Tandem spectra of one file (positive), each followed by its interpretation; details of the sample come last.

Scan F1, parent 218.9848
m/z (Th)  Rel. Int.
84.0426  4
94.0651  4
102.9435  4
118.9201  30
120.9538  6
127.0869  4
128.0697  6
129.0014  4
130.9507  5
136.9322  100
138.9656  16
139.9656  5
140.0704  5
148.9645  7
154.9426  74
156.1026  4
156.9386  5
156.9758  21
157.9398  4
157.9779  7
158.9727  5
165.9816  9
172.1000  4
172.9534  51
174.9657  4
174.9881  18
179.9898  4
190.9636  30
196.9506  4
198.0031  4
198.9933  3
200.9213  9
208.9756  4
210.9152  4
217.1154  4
Likely inorganic or metal-containing ion. tR 15 s.

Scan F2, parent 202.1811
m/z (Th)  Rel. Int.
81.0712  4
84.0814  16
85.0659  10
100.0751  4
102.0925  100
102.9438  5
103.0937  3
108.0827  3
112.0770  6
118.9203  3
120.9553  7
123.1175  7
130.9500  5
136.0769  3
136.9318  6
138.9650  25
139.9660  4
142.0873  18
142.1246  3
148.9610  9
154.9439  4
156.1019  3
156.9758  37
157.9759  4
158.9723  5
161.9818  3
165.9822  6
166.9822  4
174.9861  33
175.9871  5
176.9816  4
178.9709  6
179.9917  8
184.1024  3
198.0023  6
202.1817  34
Tentatively 4-Hydroxy-1-(2-hydroxyethyl)-2,2,6,6-tetramethylpiperidine, CC1(C)CC(O)CC(C)(C)N1CCO (C11H23NO2, [M+H]+). tR 16 s.
Chance of each structure for C11H23NO2 [M+H]+: 4-Hydroxy-1-(2-hydroxyethyl)-2,2,6,6-tetramethylpiperidine, CC1(C)CC(O)CC(C)(C)N1CCO (0.51) | 1-(2-hydroxyethyl)-2,2,5,5-tetramethylpiperidin-4-ol, CC1(C)CN(CCO)C(C)(C)CC1O (0.03) | not listed (0.46)

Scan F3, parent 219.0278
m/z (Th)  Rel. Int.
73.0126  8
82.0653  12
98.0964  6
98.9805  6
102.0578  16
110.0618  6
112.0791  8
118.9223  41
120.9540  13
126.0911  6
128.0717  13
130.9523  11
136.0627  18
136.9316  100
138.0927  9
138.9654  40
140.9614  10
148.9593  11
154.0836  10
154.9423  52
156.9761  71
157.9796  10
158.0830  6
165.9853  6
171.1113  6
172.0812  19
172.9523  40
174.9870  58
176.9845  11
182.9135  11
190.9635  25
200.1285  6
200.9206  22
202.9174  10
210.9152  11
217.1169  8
Likely inorganic or metal-containing ion. tR 16 s.

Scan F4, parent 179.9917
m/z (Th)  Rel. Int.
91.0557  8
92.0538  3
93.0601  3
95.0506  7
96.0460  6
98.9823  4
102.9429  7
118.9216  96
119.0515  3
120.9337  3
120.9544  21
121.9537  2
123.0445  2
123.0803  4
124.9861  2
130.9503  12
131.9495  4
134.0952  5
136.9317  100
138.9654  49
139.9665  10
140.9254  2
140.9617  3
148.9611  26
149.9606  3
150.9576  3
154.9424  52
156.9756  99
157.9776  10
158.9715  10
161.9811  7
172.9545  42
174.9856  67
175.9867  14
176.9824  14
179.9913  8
Likely inorganic or metal-containing ion. tR 16 s.

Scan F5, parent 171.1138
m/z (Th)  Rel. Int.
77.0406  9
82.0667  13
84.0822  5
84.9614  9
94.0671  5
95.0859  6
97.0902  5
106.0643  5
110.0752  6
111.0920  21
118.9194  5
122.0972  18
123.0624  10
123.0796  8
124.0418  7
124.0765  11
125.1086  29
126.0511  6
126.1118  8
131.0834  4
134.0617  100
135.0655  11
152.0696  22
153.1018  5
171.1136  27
Precursor loses CH2O2 to 125.1086, C2H4O2 to 111.0920. Ion C8H15N2O2+, likely [M+H]+ of C8H14N2O2; structure open. Much of the strong signal is not assigned to this ion. tR 21 s.

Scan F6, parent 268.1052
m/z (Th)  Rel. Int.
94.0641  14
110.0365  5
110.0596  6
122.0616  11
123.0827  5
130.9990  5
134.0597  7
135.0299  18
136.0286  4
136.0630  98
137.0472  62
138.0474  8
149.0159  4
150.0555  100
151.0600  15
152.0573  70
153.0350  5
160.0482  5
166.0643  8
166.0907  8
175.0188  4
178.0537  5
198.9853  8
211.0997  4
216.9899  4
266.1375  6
Precursor loses C5H8O4 to 136.0630. Tentatively Adenosine, Nc1ncnc2c1ncn2C1OC(CO)C(O)C1O (C10H13N5O4, [M+H]+). Likely class: Purine nucleosides. tR 25 s.
Chance of each structure for C10H13N5O4 [M+H]+: Adenosine, Nc1ncnc2c1ncn2C1OC(CO)C(O)C1O (0.63) | 2'-Deoxyguanosine, N=c1nc(O)c2ncn(C3CC(O)C(CO)O3)c2[nH]1 (0.03) | not listed (0.34)

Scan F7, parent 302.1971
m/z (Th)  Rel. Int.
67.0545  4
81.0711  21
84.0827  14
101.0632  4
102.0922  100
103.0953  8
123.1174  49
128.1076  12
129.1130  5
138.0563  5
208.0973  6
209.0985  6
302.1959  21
Tentatively CC1(C)CC(OC(=O)CCC(=O)O)CC(C)(C)N1CCO (C15H27NO5, [M+H]+). tR 58 s.
Chance of each structure for C15H27NO5 [M+H]+: CC1(C)CC(OC(=O)CCC(=O)O)CC(C)(C)N1CCO (0.64) | CC1(C)CC(O)CC(C)(C)N1CCOC(=O)CCC(=O)O (0.05) | CCON1C(C)(C)CC(OC(=O)CCC(=O)O)CC1(C)C (0.04) | CC(O)N1C(C)(C)CC(OC(=O)CCC(=O)O)CC1(C)C (0.03) | not listed (0.24)

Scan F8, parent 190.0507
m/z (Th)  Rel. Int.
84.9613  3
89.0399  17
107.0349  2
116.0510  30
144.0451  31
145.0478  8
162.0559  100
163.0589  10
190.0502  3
Precursor loses CO to 162.0559, CH2O2 to 144.0451, C2H2O3 to 116.0510. Tentatively Kynurenic acid, O=C(O)c1cc(=O)c2ccccc2[nH]1 or a related isomer (C10H7NO3, [M+H]+). Likely class: Quinolines and derivatives. tR 99 s.
Chance of each structure for C10H7NO3 [M+H]+: Kynurenic acid, O=C(O)c1cc(=O)c2ccccc2[nH]1 (0.46) | 8-hydroxy-2-quinolinecarboxylic acid, O=C(O)c1ccc2cccc(O)c2n1 (0.05) | not listed (0.49)

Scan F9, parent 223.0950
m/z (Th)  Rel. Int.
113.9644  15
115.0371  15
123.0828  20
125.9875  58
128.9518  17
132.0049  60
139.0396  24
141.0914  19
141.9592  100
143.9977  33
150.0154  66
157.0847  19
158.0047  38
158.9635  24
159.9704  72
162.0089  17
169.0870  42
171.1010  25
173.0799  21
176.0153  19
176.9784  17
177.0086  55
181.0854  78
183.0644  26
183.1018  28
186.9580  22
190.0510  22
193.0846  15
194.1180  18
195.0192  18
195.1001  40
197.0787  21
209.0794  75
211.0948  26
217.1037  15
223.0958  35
Precursor loses CO to 195.1001, CH2O to 193.0846, C2H2O to 181.0854. Small ions: 123.0828 C8H11O+. tR 121 s.

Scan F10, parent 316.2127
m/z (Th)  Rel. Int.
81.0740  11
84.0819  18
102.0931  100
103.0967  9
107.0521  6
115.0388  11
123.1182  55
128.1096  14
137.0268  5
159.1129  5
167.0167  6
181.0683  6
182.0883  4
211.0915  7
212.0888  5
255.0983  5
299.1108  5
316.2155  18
Ion C16H30NO5+, likely [M+H]+ of C16H29NO5; structure open. Likely class: Fatty Acyls. tR 157 s.
Chance of each structure for C16H29NO5 [M+H]+: COC(=O)CCC(=O)OCCN1C(C)(C)CC(O)CC1(C)C (0.11) | CC1(C)CC(OC(=O)CCCC(=O)O)CC(C)(C)N1CCO (in silico) (0.03) | COC(=O)CCC(=O)OC1CC(C)(C)N(CCO)C(C)(C)C1 (in silico) (0.03) | not listed (0.83)

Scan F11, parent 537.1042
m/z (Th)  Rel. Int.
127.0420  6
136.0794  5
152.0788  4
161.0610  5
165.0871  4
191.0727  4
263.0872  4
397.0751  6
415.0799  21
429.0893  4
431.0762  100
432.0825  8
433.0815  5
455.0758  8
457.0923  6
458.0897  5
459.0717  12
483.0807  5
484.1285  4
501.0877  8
Ion C27H21O12+, likely [M+H]+ of C27H20O12; structure open. tR 170 s.

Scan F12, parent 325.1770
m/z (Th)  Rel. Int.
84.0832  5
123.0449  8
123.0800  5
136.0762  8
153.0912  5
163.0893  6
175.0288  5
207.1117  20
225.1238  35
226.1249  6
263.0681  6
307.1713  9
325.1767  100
Best ion formula, uncertain: C16H25N2O5+. This scan alone may not settle the call. tR 172 s.

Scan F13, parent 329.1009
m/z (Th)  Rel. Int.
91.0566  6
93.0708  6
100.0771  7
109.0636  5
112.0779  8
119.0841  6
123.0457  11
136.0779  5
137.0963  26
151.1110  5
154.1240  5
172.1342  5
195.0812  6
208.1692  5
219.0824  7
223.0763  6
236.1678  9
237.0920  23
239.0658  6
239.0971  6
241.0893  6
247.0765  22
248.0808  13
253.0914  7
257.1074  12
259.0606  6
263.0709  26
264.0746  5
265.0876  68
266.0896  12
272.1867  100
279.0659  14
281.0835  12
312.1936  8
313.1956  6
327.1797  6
Precursor loses CH2O2 + H2O to 265.0876. Best ion formula, uncertain: C18H17O6+. tR 186 s.

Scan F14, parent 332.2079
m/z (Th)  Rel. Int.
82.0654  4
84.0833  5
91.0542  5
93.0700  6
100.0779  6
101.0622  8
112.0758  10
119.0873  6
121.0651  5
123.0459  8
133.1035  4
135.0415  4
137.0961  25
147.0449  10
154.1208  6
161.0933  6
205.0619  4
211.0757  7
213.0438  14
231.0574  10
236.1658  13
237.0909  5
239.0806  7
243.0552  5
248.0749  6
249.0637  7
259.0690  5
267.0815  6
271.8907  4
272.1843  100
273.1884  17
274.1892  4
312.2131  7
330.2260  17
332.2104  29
Composition C16H30NO6+; not identified further. This scan alone may not settle the call. tR 187 s.

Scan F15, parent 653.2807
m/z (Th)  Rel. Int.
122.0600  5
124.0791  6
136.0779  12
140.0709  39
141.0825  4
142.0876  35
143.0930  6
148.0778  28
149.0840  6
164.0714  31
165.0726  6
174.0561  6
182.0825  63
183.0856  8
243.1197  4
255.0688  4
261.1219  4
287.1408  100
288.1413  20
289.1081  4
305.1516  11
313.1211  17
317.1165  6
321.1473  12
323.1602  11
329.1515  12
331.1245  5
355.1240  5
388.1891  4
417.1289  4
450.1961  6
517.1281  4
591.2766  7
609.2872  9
Best ion formula, uncertain: C33H41N4O10+. tR 190 s.

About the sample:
Species: Ceratotherium simum simum
Mass spectrometer: maXis
Study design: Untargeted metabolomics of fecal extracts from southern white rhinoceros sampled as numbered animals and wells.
Sample metadata: material: feces; method: C18 RP-UHPLC, positive mode, Bruker maXis Impact; extract: methanol
Title: SD Zoo - TheWilds - Maxis
Repository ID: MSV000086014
